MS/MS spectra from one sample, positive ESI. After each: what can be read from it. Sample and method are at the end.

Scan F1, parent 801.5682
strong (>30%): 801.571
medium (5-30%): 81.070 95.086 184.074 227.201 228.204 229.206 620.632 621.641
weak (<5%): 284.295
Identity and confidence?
By mass alone: 95.086 C7H11+, 81.070 C6H9+. It comes off at 383 s.

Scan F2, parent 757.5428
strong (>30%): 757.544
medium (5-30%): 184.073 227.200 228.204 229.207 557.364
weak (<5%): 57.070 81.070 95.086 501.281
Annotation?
By mass alone: 95.086 C7H11+, 81.070 C6H9+, 57.070 C4H9+. It comes off at 385 s.

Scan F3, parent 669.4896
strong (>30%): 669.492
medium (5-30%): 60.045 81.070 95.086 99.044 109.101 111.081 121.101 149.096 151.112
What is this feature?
By mass alone: 149.096 C10H13O+, 109.101 C8H13+, 95.086 C7H11+, 81.070 C6H9+, 60.045 C2H6NO+. It comes off at 390 s.

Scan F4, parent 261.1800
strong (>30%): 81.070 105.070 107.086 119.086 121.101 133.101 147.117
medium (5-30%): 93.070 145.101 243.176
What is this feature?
Tentative formulas, best first: C12H25N2O4+ (score 0.18, explains 78%). By mass alone: 81.070 C6H9+. It comes off at 397 s.

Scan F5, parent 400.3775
strong (>30%): 311.294 [C20H39O2+ (C4H11NO lost)] 400.379 [C24H50NO3+ (precursor)]
medium (5-30%): 73.029 [C3H5O2+] 89.060 310.281 312.298
weak (<5%): 69.070 95.086 133.086 327.201
Best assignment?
[M]+ of C24H50NO3; a weak lead is 2-hydroxyethyl-dimethyl-(2-octadecanoyloxyethyl)azanium, CCCCCCCCCCCCCCCCCC(=O)OCC[N+](C)(C)CCO or something close to it. Estimated probability 0.50. It comes off at 413 s.
Chance of each structure for C24H50NO3 [M]+: 42% 2-hydroxyethyl-dimethyl-(2-octadecanoyloxyethyl)azanium, CCCCCCCCCCCCCCCCCC(=O)OCC[N+](C)(C)CCO | 58% something else

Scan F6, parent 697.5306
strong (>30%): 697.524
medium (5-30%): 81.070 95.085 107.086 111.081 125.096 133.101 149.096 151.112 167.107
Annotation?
By mass alone: 107.086 C8H11+, 95.085 C7H11+, 81.070 C6H9+. It comes off at 414 s.

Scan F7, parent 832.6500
strong (>30%): 227.201 [C14H27O2+] 307.263 [C20H35O2+]
medium (5-30%): 57.070 [C4H9+] 59.050 [C3H7O+] 67.055 [C5H7+] 81.070 [C6H9+] 95.086 [C7H11+] 109.101 [C8H13+] 121.101 228.205
Annotation?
Ion formula probably C46H90NO11+. Estimated probability 0.58. It comes off at 416 s.

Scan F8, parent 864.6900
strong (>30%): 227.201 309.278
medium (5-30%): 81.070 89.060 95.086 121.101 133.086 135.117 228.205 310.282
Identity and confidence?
By mass alone: 135.117 C10H15+, 95.086 C7H11+, 89.060 C4H9O2+, 81.070 C6H9+. It comes off at 430 s.

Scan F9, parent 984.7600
strong (>30%): 227.201 [C14H27O2+] 283.263 [C18H35O2+]
medium (5-30%): 87.044 [C4H7O2+] 255.232 [C16H31O2+] 284.266
weak (<5%): 57.071 59.050 [C3H7O+] 89.060 95.086 228.205
Which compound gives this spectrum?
[M+NH4]+ of C52H102O15; a weak lead is CCCCCCCCCCCCCCCC(=O)OCCOCCOCCOCCOCCOCCOCCOCCOCCOCCOCCOCCOC(=O)CCCCCCCCCCC or something close to it. Likely class: Glycerolipids. Estimated probability 0.67. It comes off at 434 s.
Chance of each structure for C52H102O15 [M+NH4]+: 67% CCCCCCCCCCCCCCCC(=O)OCCOCCOCCOCCOCCOCCOCCOCCOCCOCCOCCOCCOC(=O)CCCCCCCCCCC | 33% something else

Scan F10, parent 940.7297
strong (>30%): 227.201 [C14H27O2+] 283.263 [C18H35O2+]
medium (5-30%): 228.204 255.232 [C16H31O2+] 284.265
weak (<5%): 57.070 71.086 81.070 89.060 95.086
Which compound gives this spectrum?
[M+NH4]+ of C50H98O14; a weak lead is CCCCCCCCCCCCCCCC(=O)OCCOCCOCCOCCOCCOCCOCCOCCOCCOCCOCCOC(=O)CCCCCCCCCCC or something close to it. Likely class: Glycerolipids. Estimated probability 0.63. It comes off at 436 s.
Chance of each structure for C50H98O14 [M+NH4]+: 63% CCCCCCCCCCCCCCCC(=O)OCCOCCOCCOCCOCCOCCOCCOCCOCCOCCOCCOC(=O)CCCCCCCCCCC | 37% something else

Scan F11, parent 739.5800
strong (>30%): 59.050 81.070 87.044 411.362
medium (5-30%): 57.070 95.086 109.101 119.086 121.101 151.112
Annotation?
By mass alone: 119.086 C9H11+, 109.101 C8H13+, 95.086 C7H11+, 87.044 C4H7O2+, 81.070 C6H9+, 59.050 C3H7O+, 57.070 C4H9+. It comes off at 439 s.

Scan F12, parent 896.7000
strong (>30%): 227.201 [C14H27O2+] 283.263 [C18H35O2+]
medium (5-30%): 59.050 [C3H7O+] 87.044 [C4H7O2+] 255.232 [C16H31O2+] 284.266
weak (<5%): 81.070 95.085 [C7H11+] 117.091 [C6H13O2+] 228.204
Which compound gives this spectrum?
[M+NH4]+ of C48H94O13; a weak lead is CCCCCCCCCCCCCCCC(=O)OCCOCCOCCOCCOCCOCCOCCOCCOCCOCCOC(=O)CCCCCCCCCCC or something close to it. Likely class: Glycerolipids. Estimated probability 0.58. It comes off at 442 s.
Chance of each structure for C48H94O13 [M+NH4]+: 58% CCCCCCCCCCCCCCCC(=O)OCCOCCOCCOCCOCCOCCOCCOCCOCCOCCOC(=O)CCCCCCCCCCC | 42% something else

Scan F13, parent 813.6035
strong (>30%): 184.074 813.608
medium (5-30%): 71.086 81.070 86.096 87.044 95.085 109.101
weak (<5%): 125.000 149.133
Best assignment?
By mass alone: 109.101 C8H13+, 95.085 C7H11+, 87.044 C4H7O2+, 86.096 C5H12N+, 81.070 C6H9+, 71.086 C5H11+. It comes off at 448 s.

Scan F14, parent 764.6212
strong (>30%): 227.201 [C14H27O2+] 283.263 [C18H35O2+]
medium (5-30%): 57.070 [C4H9+] 255.232 [C16H31O2+] 284.267
weak (<5%): 71.086 81.070 95.086 [C7H11+] 109.102 228.205
Annotation?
Ion formula probably C42H86NO10+. Estimated probability 0.68. It comes off at 449 s.
Chance of each structure for C42H82O10 [M+NH4]+: 44% CCCCCCCCCCCCCCCC(=O)OCCOCCOCCOCCOCCOCCOCCOC(=O)CCCCCCCCCCC | 3% CCCCCCCCCCCCCC(=O)OCCOCCOCCOCCOCCOCCOCCOC(=O)CCCCCCCCCCCCC (in silico) | 53% something else

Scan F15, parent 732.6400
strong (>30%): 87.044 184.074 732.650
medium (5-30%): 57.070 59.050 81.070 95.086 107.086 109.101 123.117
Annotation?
By mass alone: 123.117 C9H15+, 109.101 C8H13+, 107.086 C8H11+, 95.086 C7H11+, 87.044 C4H7O2+, 81.070 C6H9+, 59.050 C3H7O+, 57.070 C4H9+. It comes off at 450 s.

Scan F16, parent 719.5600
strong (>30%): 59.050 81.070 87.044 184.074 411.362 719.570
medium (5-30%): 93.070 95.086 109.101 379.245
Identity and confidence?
Tentative formulas, best first: C47H75O5+ (score 0.37, explains 91%). By mass alone: 109.101 C8H13+, 95.086 C7H11+, 93.070 C7H9+, 87.044 C4H7O2+, 81.070 C6H9+, 59.050 C3H7O+. It comes off at 451 s.

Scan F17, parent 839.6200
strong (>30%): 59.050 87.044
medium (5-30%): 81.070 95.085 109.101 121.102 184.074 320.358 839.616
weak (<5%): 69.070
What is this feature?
By mass alone: 109.101 C8H13+, 95.085 C7H11+, 87.044 C4H7O2+, 81.070 C6H9+, 59.050 C3H7O+. It comes off at 452 s.

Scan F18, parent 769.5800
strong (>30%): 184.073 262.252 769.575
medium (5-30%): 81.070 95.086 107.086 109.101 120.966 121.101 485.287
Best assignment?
By mass alone: 109.101 C8H13+, 107.086 C8H11+, 95.086 C7H11+, 81.070 C6H9+. It comes off at 453 s.

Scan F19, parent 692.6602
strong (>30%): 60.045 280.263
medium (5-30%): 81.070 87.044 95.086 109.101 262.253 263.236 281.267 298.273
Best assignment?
By mass alone: 109.101 C8H13+, 95.086 C7H11+, 87.044 C4H7O2+, 81.070 C6H9+, 60.045 C2H6NO+. It comes off at 455 s.

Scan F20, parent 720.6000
strong (>30%): 227.201 [C14H27O2+] 283.263 [C18H35O2+]
medium (5-30%): 184.074 228.204 255.232 [C16H31O2+] 284.266
weak (<5%): 59.050 81.070 87.044 [C4H7O2+] 95.085
Annotation?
[M+NH4]+ of C40H78O9; probably CCCCCCCCCCCCCCCC(=O)OCCOCCOCCOCCOCCOCCOC(=O)CCCCCCCCCCC or a near isomer. Estimated probability 0.75. It comes off at 455 s.

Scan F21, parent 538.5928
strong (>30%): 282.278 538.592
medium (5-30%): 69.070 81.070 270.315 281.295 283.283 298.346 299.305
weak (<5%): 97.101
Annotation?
By mass alone: 97.101 C7H13+, 81.070 C6H9+, 69.070 C5H9+. It comes off at 457 s.

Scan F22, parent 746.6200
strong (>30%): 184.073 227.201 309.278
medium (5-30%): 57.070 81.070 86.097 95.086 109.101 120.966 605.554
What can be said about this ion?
By mass alone: 109.101 C8H13+, 95.086 C7H11+, 86.097 C5H12N+, 81.070 C6H9+, 57.070 C4H9+. It comes off at 458 s.

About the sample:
Species: Homo sapiens
Acquired on: Q Exactive
Sample: extract: ethanol-water (9:1); material: arm skin; clinical group: healthy; method: C18 positive ESI, Q Exactive
Dataset: Amerindians UrbanizationGradient
Repository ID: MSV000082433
